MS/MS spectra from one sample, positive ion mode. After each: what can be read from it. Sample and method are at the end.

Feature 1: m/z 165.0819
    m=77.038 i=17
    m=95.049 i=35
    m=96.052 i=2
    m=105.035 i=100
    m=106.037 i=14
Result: Ion formula probably C10H11O2+. What was isolated is the M+2 isotope of that ion. Retention time: 6.8 min.

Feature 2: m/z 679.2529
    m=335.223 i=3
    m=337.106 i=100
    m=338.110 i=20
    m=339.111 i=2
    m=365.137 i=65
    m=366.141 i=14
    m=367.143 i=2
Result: Ion formula probably C38H40NaO10+. Another ion of the same compound would help confirm this. Retention time: 6.5 min.

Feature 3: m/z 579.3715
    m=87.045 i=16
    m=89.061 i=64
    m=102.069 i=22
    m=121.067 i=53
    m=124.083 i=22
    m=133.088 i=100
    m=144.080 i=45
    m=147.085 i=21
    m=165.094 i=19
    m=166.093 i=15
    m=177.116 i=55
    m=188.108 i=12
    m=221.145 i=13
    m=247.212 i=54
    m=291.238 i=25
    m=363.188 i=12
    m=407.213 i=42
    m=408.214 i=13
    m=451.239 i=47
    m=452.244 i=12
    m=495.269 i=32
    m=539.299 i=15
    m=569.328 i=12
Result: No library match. No formula scored well. Small ions: 89.061 C4H9O2+, 87.045 C4H7O2+. Possible markers: 89.061 (polyethylene glycol unit). Retention time: 6.8 min.

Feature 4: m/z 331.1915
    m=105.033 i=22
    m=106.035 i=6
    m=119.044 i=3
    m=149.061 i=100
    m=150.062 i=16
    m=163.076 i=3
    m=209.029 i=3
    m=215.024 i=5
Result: Tentatively 2-(2-heptoxyethoxy)ethyl benzoate, CCCCCCCOCCOCCOC(=O)c1ccccc1 (C18H28O4, [M+Na]+). Retention time: 6.5 min.
Annotated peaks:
  m/z 149.061 C9H9O2+
Candidates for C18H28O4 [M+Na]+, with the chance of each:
  2-(2-heptoxyethoxy)ethyl benzoate, CCCCCCCOCCOCCOC(=O)c1ccccc1: 0.58
  none of these: 0.42

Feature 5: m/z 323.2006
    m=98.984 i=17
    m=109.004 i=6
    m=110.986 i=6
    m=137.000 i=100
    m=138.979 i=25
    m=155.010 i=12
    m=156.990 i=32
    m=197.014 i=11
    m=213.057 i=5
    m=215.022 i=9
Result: Ion C15H32O5P+, likely [M+H]+ of C15H31O5P; structure open. Likely class: Organic phosphonic acids and derivatives. Retention time: 6.5 min.
Annotated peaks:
  m/z 155.010 C3H8O5P+
  m/z 138.979 C2H4O5P+
  m/z 137.000 C3H6O4P+
  m/z 110.986 CH4O4P+
  m/z 109.004 C2H6O3P+
  m/z 98.984 H4O4P+
Candidates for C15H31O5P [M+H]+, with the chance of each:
  butyl 3-dibutoxyphosphorylpropanoate, CCCCOC(=O)CCP(=O)(OCCCC)OCCCC: 0.35
  butyl 2-dibutoxyphosphorylpropanoate, CCCCOC(=O)C(C)P(=O)(OCCCC)OCCCC: 0.07
  none of these: 0.58

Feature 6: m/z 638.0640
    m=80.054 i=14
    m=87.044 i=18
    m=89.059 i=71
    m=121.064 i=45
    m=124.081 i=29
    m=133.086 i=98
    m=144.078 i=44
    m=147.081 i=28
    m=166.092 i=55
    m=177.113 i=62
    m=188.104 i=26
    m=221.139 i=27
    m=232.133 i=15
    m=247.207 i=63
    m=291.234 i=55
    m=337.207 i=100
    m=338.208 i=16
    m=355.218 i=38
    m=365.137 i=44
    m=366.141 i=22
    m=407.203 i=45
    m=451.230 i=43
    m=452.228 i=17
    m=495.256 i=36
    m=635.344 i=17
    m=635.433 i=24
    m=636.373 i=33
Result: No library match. No formula scored well. Small ions: 89.059 C4H9O2+, 87.044 C4H7O2+. Possible markers: 89.059 (polyethylene glycol unit). Retention time: 6.8 min.

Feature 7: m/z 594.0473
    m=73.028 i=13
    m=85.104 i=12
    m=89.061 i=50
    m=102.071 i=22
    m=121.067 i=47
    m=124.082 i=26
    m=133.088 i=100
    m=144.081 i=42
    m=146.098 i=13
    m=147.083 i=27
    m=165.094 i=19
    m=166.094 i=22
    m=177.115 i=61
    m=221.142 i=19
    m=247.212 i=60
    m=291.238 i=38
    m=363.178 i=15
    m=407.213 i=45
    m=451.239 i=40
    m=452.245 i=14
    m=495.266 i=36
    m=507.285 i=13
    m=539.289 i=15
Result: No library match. No formula scored well. Small ions: 89.061 C4H9O2+, 73.028 C3H5O2+. Possible markers: 89.061 (polyethylene glycol unit). Retention time: 6.8 min.

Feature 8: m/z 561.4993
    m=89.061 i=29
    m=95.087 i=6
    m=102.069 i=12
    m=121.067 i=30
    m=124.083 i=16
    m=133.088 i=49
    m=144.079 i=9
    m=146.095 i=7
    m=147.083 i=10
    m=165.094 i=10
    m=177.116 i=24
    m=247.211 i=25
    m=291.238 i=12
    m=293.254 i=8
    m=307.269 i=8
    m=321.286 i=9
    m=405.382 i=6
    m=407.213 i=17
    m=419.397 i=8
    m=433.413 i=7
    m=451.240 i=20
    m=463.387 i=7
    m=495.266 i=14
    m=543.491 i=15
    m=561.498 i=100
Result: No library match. No formula scored well. Losses from the precursor: H2O to 543.491. Small ions: 95.087 C7H11+, 89.061 C4H9O2+. Possible markers: 89.061 (polyethylene glycol unit). Retention time: 6.9 min.

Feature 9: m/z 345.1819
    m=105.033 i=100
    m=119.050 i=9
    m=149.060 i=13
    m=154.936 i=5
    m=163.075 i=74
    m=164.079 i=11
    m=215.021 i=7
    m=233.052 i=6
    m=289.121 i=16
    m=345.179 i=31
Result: Ion formula probably C15H31NaO5P+. Likely class: Organic phosphonic acids and derivatives. Another ion of the same compound would help confirm this. Retention time: 6.4 min.
Annotated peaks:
  m/z 345.179 C15H31NaO5P+ (precursor)
  m/z 289.121 C11H23NaO5P+
  m/z 149.060 C9H9O2+
  m/z 119.050 C8H7O+
  m/z 105.033 C7H5O+

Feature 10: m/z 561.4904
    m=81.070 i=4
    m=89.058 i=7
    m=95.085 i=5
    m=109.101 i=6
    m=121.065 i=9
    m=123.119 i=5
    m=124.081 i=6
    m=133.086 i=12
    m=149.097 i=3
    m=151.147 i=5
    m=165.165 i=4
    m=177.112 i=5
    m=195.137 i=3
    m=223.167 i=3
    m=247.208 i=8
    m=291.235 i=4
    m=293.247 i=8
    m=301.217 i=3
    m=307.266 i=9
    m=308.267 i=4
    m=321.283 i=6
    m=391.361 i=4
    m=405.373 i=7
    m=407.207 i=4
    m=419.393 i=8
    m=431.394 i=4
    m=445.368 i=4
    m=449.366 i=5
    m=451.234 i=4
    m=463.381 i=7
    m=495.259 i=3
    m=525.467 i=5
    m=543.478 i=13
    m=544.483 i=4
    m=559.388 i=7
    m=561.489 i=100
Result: Ion formula C36H65O4+; adduct and structure open. This scan alone may not settle the call. Retention time: 6.8 min.
Annotated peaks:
  m/z 561.489 C36H65O4+ (precursor)
  m/z 543.478 C36H63O3+
  m/z 525.467 C36H61O2+
  m/z 463.381 C29H51O4+
  m/z 449.366 C28H49O4+
  m/z 445.368 C29H49O3+
  m/z 431.394 C29H51O2+
  m/z 419.393 C28H51O2+
  m/z 405.373 C27H49O2+
  m/z 391.361 C26H47O2+
  m/z 321.283 C21H37O2+
  m/z 307.266 C20H35O2+
  m/z 301.217 C20H29O2+
  m/z 293.247 C19H33O2+
  m/z 291.235 C19H31O2+
  m/z 247.208 C17H27O+
  m/z 223.167 C14H23O2+
  m/z 195.137 C12H19O2+
  m/z 165.165 C12H21+
  m/z 151.147 C11H19+
  m/z 149.097 C10H13O+
  m/z 123.119 C9H15+
  m/z 121.065 C8H9O+
  m/z 109.101 C8H13+
  m/z 95.085 C7H11+
  m/z 81.070 C6H9+

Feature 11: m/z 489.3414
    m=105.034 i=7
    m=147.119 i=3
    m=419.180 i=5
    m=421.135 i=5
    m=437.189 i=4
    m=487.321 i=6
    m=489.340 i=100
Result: Ion formula probably C24H50NaO8+. Another ion of the same compound would help confirm this. Retention time: 6.6 min.

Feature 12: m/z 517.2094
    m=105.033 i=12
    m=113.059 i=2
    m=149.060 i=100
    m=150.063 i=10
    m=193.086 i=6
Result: Ion formula probably C27H33O10+. Likely class: Benzene and substituted derivatives. Retention time: 6.4 min.
Annotated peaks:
  m/z 193.086 C11H13O3+
  m/z 149.060 C9H9O2+
  m/z 105.033 C7H5O+

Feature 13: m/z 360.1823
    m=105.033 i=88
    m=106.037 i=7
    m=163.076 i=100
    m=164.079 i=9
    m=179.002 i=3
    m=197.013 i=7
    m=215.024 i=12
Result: Tentatively Di(propylene glycol) dibenzoate, CC(COCC(C)OC(=O)c1ccccc1)OC(=O)c1ccccc1 (C20H22O5, [M+NH4]+). Likely class: Benzene and substituted derivatives. Retention time: 6.7 min.
Annotated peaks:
  m/z 163.076 C10H11O2+
  m/z 105.033 C7H5O+
Candidates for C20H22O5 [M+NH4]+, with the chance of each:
  Di(propylene glycol) dibenzoate, CC(COCC(C)OC(=O)c1ccccc1)OC(=O)c1ccccc1: 0.62
  2-(2-benzoyloxypropoxy)propyl benzoate, CC(COC(=O)c1ccccc1)OCC(C)OC(=O)c1ccccc1: 0.14
  2-(1-benzoyloxypropan-2-yloxy)propyl benzoate, CC(COC(=O)c1ccccc1)OC(C)COC(=O)c1ccccc1: 0.06
  3-(3-benzoyloxypropoxy)propyl benzoate, O=C(OCCCOCCCOC(=O)c1ccccc1)c1ccccc1: 0.04
  none of these: 0.14

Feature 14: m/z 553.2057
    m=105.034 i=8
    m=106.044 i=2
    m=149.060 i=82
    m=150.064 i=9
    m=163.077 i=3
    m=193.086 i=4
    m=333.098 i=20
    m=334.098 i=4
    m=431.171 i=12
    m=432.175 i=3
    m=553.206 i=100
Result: Ion C28H34NaO10+, likely [M+Na]+ of C28H34O10; structure open. Retention time: 6.7 min.
Annotated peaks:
  m/z 553.206 C28H34NaO10+ (precursor)
  m/z 149.060 C9H9O2+
  m/z 105.034 C7H5O+
Candidates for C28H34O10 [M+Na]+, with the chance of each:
  bis[2-(2-benzoyloxyethoxy)ethyl] hexanedioate, O=C(CCCCC(=O)OCCOCCOC(=O)c1ccccc1)OCCOCCOC(=O)c1ccccc1: 0.30
  none of these: 0.70

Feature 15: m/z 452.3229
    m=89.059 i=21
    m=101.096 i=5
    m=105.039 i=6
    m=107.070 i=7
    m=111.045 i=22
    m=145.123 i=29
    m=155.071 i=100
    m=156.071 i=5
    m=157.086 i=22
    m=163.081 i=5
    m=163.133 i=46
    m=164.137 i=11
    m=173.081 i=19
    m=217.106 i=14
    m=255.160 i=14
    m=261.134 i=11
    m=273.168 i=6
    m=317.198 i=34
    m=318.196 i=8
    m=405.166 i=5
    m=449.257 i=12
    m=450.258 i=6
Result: Tentatively Bis[2-(2-butoxyethoxy)ethyl] hexandioate, CCCCOCCOCCOC(=O)CCCCC(=O)OCCOCCOCCCC (C22H42O8, [M+NH4]+). Retention time: 6.6 min.
Annotated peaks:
  m/z 217.106 C10H17O5+
  m/z 173.081 C8H13O4+
  m/z 163.133 C8H19O3+
  m/z 157.086 C8H13O3+
  m/z 155.071 C8H11O3+
  m/z 145.123 C8H17O2+
  m/z 111.045 C6H7O2+
  m/z 107.070 C4H11O3+
  m/z 101.096 C6H13O+
  m/z 89.059 C4H9O2+
Candidates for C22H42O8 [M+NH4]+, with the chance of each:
  Bis[2-(2-butoxyethoxy)ethyl] hexandioate, CCCCOCCOCCOC(=O)CCCCC(=O)OCCOCCOCCCC: 0.66
  bis[2-[2-(2-methylpropoxy)ethoxy]ethyl] hexanedioate, CC(C)COCCOCCOC(=O)CCCCC(=O)OCCOCCOCC(C)C: 0.05
  none of these: 0.29

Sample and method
Sample origin: Homo sapiens
Instrument: maXis
Preparation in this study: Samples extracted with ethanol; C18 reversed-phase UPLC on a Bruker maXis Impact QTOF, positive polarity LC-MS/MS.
Material: skin swab
Clinical group: healthy late preterm infant
Method: C18 RP-UPLC maXis Impact positive mode
